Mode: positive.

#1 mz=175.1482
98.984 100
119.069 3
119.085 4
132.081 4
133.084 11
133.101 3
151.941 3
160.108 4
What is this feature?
Ion formula C13H19+; adduct and structure open. A better scan would help confirm this. Some main peaks are unassigned, so the spectrum may be mixed. Eluted at 9.4 min.

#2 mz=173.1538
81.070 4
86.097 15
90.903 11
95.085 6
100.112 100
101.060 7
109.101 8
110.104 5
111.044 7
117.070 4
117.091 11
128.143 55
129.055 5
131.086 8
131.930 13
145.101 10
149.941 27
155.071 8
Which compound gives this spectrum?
Precursor loses C4H8 to 117.091. Small ions: 128.143 C8H18N+, 117.091 C6H13O2+, 101.060 C5H9O2+, 100.112 C6H14N+. Eluted at 9.7 min.

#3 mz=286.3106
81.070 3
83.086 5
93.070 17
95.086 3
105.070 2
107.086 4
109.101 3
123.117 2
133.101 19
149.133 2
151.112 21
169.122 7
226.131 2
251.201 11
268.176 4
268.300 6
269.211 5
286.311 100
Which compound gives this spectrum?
Ion C18H40NO+, likely [M+H]+ of C18H39NO; structure open. Eluted at 10.0 min.

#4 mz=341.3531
81.070 4
93.070 6 C7H9+
95.086 4 C7H11+
107.085 3
109.102 4
133.101 6 C10H13+
151.112 3
296.295 100 C19H38NO+
323.201 5
341.353 62 C21H45N2O+ (precursor)
Annotation?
Tentatively N-[3-(dimethylamino)propyl]hexadecanamide, CCCCCCCCCCCCCCCC(=O)NCCCN(C)C or a related isomer (C21H44N2O, [M+H]+). Eluted at 10.1 min.
Candidates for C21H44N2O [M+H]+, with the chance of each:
  N-[3-(dimethylamino)propyl]hexadecanamide, CCCCCCCCCCCCCCCC(=O)NCCCN(C)C, p=56%
  other, p=44%

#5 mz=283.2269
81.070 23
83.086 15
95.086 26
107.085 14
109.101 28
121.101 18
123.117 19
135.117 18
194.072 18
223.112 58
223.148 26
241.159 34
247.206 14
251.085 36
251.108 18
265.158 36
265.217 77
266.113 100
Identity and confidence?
Ion formula C17H31O3+; adduct and structure open. Eluted at 10.2 min.

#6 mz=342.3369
80.948 3
81.070 5 C6H9+
93.070 3 C7H9+
95.085 6 C7H11+
100.075 3 C5H10NO+
107.086 3 C8H11+
109.101 5 C8H13+
118.086 56 C5H12NO2+
121.102 3 C9H13+
123.117 3 C9H15+
133.101 4 C10H13+
147.117 3 C11H15+
156.102 9
242.212 5 C14H28NO2+
297.225 3
297.298 3
307.263 12
342.338 100 C21H44NO2+ (precursor)
Annotation?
Tentative composition C21H44NO2+. Eluted at 10.6 min.

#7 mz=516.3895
85.101 31 C6H13+
89.060 100
93.070 23 C7H9+
95.085 11 C7H11+
107.086 11 C8H11+
109.101 12 C8H13+
121.065 75 C8H9O+
133.086 71
135.080 12 C9H11O+
165.091 52 C10H13O2+
177.112 17
199.133 28 C11H19O3+
209.117 16 C12H17O3+
261.221 26 C18H29O+
295.226 11
305.248 34
359.206 62 C18H31O7+
499.363 27 C28H51O7+
Annotation?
Tentatively CCCCCCCCCCc1ccc(OCCOCCOCCOCCOCCOCCO)cc1 or a related isomer (C28H50O7, [M+NH4]+). Eluted at 10.9 min.
Candidates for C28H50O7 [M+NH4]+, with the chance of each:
  CCCCCCCCCCc1ccc(OCCOCCOCCOCCOCCOCCO)cc1, p=30%
  CCCCCCCC(C)(C)c1ccc(OCCOCCOCCOCCOCCOCCO)cc1 (in silico), p=3%
  other, p=67%

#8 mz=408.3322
85.101 7 C6H13+
87.044 4
89.060 16
103.076 4
117.055 100 C5H9O3+
133.087 4
154.123 4 C9H16NO+
163.097 7 C7H15O4+
223.117 16 C9H19O6+
257.248 3
Best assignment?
[M+NH4]+ of C21H42O6; probably methyl 2-[2-[2-(2-dodecoxyethoxy)ethoxy]ethoxy]acetate, CCCCCCCCCCCCOCCOCCOCCOCC(=O)OC or a near isomer. Likely class: Carboxylic acids and derivatives. Eluted at 11.3 min.
Candidates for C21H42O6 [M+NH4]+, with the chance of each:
  methyl 2-[2-[2-(2-dodecoxyethoxy)ethoxy]ethoxy]acetate, CCCCCCCCCCCCOCCOCCOCCOCC(=O)OC, p=72%
  other, p=28%

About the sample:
Source given for the study: environmental samples
Mass spectrometer: Q Exactive
Study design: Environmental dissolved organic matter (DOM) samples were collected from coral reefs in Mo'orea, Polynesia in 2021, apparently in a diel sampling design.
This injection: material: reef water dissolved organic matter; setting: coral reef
Project: Moorea2021 Diel PearlJam Recharge
Accession: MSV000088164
